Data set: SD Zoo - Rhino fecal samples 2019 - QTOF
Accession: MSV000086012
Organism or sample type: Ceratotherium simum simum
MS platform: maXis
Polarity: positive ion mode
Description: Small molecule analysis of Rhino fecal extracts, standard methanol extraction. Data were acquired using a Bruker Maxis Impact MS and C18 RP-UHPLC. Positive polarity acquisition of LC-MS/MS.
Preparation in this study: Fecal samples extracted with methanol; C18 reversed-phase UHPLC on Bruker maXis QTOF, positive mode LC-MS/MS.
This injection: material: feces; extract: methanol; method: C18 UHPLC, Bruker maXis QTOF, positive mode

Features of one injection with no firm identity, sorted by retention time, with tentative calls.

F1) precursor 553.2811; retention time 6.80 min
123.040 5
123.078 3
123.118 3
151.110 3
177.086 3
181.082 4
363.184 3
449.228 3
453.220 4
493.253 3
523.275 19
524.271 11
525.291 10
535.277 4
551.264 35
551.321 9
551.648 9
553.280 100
Best ion formula, uncertain: C30H42NaO8+. This scan alone may not settle the call.

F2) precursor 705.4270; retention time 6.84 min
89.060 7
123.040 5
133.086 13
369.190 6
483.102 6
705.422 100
Best ion formula, uncertain: C32H65O16+.
Ranked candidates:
0.30 HO-PEG16-OH, OCCOCCOCCOCCOCCOCCOCCOCCOCCOCCOCCOCCOCCOCCOCCOCCO as [M+H-H2O]+
0.05 C1COCCOCCOCCOCCOCCOCCOCCOCCOCCOCCOCCOCCOCCOCCOCCO1 as [M+H]+
0.05 C=COCCOCCOCCOCCOCCOCCOCCOCCOCCOCCOCCOCCOCCOCCOCCO as [M+H]+
0.60 none of these
Peak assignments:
89.060 = C4H9O2+
133.086 = C6H13O3+
369.190 = C19H29O7+
705.422 = C32H65O16+ (precursor)

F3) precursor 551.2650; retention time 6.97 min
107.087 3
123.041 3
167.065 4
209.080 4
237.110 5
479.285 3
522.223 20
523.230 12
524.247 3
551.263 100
Ion C33H35N4O4+, likely [M+H]+ of C33H34N4O4; structure open. This scan alone may not settle the call.
Ranked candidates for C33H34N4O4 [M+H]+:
0.12 CCCC1=C(C)c2cc3nc(cc4[nH]c(cc5[nH]c6c(c1n2)C(=O)OC(=O)c6c5C)C(CC)C4C)C(C(C)=O)=C3C
0.03 CCC1=C(C)C2=NC1=CC1=NC3=C(C(=O)OC(=O)C3=C1C)C1=NC(=CC3=NC(=C2)C(CC)=C3C)C(C)C1CCCO (in silico)
0.85 none of these
Peak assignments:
209.080 = C11H13O4+
523.230 = C31H31N4O4+
551.263 = C33H35N4O4+ (precursor)

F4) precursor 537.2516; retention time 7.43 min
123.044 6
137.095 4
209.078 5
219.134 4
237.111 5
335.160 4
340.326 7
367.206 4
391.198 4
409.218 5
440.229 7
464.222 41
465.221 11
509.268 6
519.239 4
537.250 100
Ion C32H33N4O4+, likely [M+H]+ of C32H32N4O4; structure open. This scan alone may not settle the call.
Ranked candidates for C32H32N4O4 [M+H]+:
0.08 C=Cc1c(C)c2cc3nc(cc4[nH]c(cc5nc(cc1[nH]2)C(C)=C5CC)c(C)c4C(=O)O)C(CCC(=O)O)=C3C
0.04 CCC1=C(C)C2=CC3=NC(=CC4=NC(=CC5=NC(=CC1=N2)C(C)=C5)C(C)=C4CCC(=O)O)C(CCC(=O)O)=C3C
0.88 none of these
Peak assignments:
219.134 = C9H19N2O4+
367.206 = C27H27O+
409.218 = C29H29O2+
464.222 = C31H30NO3+
465.221 = C30H29N2O3+
519.239 = C32H31N4O3+
537.250 = C32H33N4O4+ (precursor)

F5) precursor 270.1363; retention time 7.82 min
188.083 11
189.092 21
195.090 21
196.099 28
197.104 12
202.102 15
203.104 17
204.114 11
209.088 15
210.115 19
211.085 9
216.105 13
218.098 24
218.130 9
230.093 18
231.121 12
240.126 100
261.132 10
Precursor loses CH2O to 240.126, 3 H2O to 216.105, C2H4O2 to 210.115.

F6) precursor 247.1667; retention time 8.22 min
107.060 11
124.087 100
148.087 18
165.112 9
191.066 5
Best ion formula, uncertain: C12H19N6+.
Peak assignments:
107.060 = C6H7N2+
124.087 = C6H10N3+
148.087 = C8H10N3+

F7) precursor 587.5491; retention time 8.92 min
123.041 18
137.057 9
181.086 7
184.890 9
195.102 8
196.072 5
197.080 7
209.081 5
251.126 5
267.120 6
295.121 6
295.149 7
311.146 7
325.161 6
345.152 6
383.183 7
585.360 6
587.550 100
Best ion formula, uncertain: C36H72N2NaO2+. Another ion of the same compound would help confirm this.

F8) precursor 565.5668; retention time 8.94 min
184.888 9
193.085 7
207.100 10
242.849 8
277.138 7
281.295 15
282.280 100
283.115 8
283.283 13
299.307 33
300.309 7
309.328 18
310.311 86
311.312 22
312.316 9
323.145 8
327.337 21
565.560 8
[M+H]+ of C36H72N2O2; probably N-[2-(hexadecanoylamino)ethyl]octadecanamide, CCCCCCCCCCCCCCCCCC(=O)NCCNC(=O)CCCCCCCCCCCCCCC or a near isomer. Class: Fatty Acyls.
Ranked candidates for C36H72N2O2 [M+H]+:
0.75 N-[2-(hexadecanoylamino)ethyl]octadecanamide, CCCCCCCCCCCCCCCCCC(=O)NCCNC(=O)CCCCCCCCCCCCCCC
0.25 none of these
Peak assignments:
281.295 = C18H37N2+
282.280 = C18H36NO+
299.307 = C18H39N2O+
309.328 = C20H41N2+
310.311 = C20H40NO+
327.337 = C20H43N2O+

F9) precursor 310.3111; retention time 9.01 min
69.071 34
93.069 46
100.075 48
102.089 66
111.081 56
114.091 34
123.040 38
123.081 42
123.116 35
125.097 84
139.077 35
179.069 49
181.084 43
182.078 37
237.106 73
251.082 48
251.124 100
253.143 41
Best ion formula, uncertain: C20H40NO+. This scan alone may not settle the call. Some main peaks are unassigned, so the spectrum may be mixed.

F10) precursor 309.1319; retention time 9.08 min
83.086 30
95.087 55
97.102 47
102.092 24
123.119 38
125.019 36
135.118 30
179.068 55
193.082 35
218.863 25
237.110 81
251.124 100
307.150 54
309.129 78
Best ion formula, uncertain: C14H22NaO6+. This scan alone may not settle the call.
Peak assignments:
83.086 = C6H11+
97.102 = C7H13+
179.068 = C8H12NaO3+
251.124 = C12H20NaO4+
309.129 = C14H22NaO6+ (precursor)

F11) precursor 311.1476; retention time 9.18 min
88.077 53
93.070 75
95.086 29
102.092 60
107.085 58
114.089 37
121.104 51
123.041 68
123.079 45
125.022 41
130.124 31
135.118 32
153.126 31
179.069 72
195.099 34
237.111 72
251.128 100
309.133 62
Best ion formula, uncertain: C14H24NaO6+. This scan alone may not settle the call.
Peak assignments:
93.070 = C7H9+
95.086 = C7H11+
107.085 = C8H11+
123.079 = C6H12NaO+
125.022 = C6H5O3+
135.118 = C10H15+
153.126 = C10H17O+
179.069 = C8H12NaO3+
195.099 = C9H16NaO3+
251.128 = C14H19O4+

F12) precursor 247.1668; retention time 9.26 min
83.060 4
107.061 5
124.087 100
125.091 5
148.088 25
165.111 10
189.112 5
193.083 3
Best ion formula, uncertain: C12H19N6+.
Peak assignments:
107.061 = C6H7N2+
124.087 = C6H10N3+
148.088 = C8H10N3+

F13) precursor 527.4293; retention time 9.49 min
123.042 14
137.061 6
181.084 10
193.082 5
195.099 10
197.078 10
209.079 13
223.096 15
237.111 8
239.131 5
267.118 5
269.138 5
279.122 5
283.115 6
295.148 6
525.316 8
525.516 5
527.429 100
Low-mass fragments fit 137.061 C8H9O2+.

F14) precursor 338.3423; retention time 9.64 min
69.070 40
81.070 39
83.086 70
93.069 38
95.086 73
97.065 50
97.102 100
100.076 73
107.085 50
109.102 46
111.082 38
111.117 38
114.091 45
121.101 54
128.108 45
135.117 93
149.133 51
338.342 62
Ion C22H44NO+, likely [M+H]+ of C22H43NO; structure open.
Peak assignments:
69.070 = C5H9+
81.070 = C6H9+
83.086 = C6H11+
93.069 = C7H9+
95.086 = C7H11+
97.065 = C6H9O+
97.102 = C7H13+
100.076 = C5H10NO+
107.085 = C8H11+
109.102 = C8H13+
111.117 = C8H15+
114.091 = C6H12NO+
121.101 = C9H13+
128.108 = C7H14NO+
135.117 = C10H15+
149.133 = C11H17+
338.342 = C22H44NO+ (precursor)

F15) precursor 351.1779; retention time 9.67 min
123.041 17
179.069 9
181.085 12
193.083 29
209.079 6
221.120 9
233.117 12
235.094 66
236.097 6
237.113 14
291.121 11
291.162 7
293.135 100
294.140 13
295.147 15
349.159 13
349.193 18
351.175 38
Ion C17H28NaO6+, likely [M+Na]+ of C17H28O6; structure open.
Peak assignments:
179.069 = C8H12NaO3+
181.085 = C10H13O3+
193.083 = C9H14NaO3+
209.079 = C9H14NaO4+
233.117 = C14H17O3+
235.094 = C11H16NaO4+
291.121 = C14H20NaO5+
293.135 = C14H22NaO5+
351.175 = C17H28NaO6+ (precursor)
